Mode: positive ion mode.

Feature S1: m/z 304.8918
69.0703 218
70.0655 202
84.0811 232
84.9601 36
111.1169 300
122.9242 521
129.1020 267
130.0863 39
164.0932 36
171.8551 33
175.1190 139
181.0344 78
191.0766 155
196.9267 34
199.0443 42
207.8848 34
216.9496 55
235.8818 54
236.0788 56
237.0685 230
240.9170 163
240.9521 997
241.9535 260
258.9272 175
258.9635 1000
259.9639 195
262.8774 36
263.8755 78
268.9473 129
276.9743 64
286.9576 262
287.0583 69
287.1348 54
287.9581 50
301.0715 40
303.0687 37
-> Reads as inorganic or metal-containing ion. Estimated probability 0.80. Eluted at 71 s.

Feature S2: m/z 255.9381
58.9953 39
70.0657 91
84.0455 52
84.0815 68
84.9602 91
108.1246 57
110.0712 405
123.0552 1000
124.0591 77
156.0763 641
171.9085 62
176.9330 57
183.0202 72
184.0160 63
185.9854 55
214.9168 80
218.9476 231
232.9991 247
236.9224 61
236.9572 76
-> Reads as inorganic or metal-containing ion. This scan alone may not settle the call. Estimated probability 0.69. Eluted at 72 s.

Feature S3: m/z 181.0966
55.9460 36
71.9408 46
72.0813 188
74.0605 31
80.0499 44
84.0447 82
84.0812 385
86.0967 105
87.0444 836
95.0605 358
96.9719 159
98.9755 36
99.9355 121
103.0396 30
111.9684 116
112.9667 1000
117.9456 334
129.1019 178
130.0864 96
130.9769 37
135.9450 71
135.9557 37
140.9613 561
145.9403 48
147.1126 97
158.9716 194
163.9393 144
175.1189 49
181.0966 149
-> Ion formula probably C9H13N2O2+. Much of the strong signal is not assigned to this ion. Eluted at 75 s.

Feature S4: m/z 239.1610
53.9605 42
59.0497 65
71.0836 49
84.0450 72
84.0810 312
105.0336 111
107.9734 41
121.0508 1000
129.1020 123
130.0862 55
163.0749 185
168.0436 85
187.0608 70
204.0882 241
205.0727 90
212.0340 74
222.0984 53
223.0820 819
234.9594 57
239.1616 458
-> Low-mass fragments fit 121.0508 C5H5N4+, 59.0497 C3H7O+. Eluted at 74 s.

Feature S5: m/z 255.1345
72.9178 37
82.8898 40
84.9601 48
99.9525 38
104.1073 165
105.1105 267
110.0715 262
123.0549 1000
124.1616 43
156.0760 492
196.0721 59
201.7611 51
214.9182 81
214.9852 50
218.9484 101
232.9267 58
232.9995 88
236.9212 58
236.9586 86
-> Low-mass fragments fit 104.1073 C5H14NO+. Commonly read as 104.1073 (choline), though other structures fit. Eluted at 72 s.

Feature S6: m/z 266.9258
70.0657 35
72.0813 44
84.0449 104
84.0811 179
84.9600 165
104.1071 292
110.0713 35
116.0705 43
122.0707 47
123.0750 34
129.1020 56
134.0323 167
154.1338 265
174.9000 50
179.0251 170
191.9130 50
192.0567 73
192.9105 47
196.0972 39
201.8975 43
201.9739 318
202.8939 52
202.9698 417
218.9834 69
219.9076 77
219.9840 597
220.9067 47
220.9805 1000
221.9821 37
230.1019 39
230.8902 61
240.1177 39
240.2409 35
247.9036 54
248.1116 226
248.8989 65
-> Reads as inorganic or metal-containing ion. Estimated probability 0.80. Eluted at 73 s.

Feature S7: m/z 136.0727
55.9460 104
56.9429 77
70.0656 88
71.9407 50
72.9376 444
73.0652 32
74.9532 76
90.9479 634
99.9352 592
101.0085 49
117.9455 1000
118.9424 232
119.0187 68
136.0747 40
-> Composition C6H11NNaO+; not identified further. This ion alone may not settle the call. Much of the strong signal is not assigned to this ion. Eluted at 72 s.

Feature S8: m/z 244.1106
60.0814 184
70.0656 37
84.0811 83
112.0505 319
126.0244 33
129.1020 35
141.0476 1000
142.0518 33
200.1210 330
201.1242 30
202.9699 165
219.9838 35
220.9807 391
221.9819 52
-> Tentatively S-methyl-ergothioneine, CSc1ncc(CC(C(=O)[O-])[N+](C)(C)C)[nH]1 (C10H17N3O2S, [M+H]+). Estimated probability 0.69. Eluted at 72 s.
Ranked candidates for C10H17N3O2S [M+H]+: 0.69 S-methyl-ergothioneine, CSc1ncc(CC(C(=O)[O-])[N+](C)(C)C)[nH]1; 0.31 not listed
Peak assignments: 60.0814: C3H10N+; 84.0811: C5H10N+; 112.0505: C4H6N3O+; 141.0476: C6H9N2S+; 200.1210: C9H18N3S+ loss of CO2

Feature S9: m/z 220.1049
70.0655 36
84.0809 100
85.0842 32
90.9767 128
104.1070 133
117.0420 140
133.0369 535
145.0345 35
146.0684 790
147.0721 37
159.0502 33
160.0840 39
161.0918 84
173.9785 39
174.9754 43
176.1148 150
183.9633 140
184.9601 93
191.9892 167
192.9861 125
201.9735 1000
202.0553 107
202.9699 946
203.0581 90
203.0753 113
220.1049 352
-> Ion formula probably C9H15N3NaO2+. Eluted at 72 s.

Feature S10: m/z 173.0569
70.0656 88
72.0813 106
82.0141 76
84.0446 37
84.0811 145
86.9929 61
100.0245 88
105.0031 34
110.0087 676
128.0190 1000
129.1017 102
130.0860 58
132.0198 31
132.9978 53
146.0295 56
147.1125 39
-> Low-mass fragments fit 70.0656 C4H8N+. Eluted at 71 s.

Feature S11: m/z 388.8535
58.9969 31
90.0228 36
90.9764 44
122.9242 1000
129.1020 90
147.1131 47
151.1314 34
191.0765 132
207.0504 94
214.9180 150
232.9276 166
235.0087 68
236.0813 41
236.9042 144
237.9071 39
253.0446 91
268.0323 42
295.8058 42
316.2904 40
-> Reads as inorganic or metal-containing ion. Estimated probability 0.80. Eluted at 73 s.

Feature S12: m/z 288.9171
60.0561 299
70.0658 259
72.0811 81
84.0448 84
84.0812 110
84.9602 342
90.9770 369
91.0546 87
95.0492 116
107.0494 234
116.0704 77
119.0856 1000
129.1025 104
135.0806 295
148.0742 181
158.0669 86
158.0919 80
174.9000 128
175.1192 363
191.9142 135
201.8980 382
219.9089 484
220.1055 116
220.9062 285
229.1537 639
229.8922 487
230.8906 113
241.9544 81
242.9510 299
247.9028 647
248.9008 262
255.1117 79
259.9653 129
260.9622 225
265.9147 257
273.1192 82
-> Reads as inorganic or metal-containing ion. Estimated probability 0.80. Eluted at 72 s.

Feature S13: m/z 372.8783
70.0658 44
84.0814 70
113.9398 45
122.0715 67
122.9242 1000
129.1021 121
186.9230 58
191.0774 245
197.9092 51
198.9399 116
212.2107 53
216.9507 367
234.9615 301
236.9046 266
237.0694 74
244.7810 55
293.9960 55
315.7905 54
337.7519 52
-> Reads as inorganic or metal-containing ion. Estimated probability 0.80. Eluted at 74 s.

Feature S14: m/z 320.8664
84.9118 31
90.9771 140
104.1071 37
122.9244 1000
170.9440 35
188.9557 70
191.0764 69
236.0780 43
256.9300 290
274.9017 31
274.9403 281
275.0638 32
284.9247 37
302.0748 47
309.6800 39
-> Reads as inorganic or metal-containing ion. Estimated probability 0.80. Eluted at 72 s.

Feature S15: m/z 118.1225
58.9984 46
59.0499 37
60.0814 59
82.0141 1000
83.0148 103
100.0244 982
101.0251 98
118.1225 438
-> Composition C6H16NO+; not identified further. Much of the strong signal is not assigned to this ion. Eluted at 73 s.

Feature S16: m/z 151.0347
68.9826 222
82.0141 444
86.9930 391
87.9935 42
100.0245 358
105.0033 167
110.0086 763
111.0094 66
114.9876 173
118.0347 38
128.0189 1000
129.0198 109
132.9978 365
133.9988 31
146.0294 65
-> Probably not a sample metabolite as such: magnesium adduct ion, MgC5H7N2O2+. This scan alone may not settle the call. Estimated probability 0.73. Eluted at 74 s.

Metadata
The study covers: Bacteria, Fungi
Mass spectrometer: Q Exactive Plus
Sample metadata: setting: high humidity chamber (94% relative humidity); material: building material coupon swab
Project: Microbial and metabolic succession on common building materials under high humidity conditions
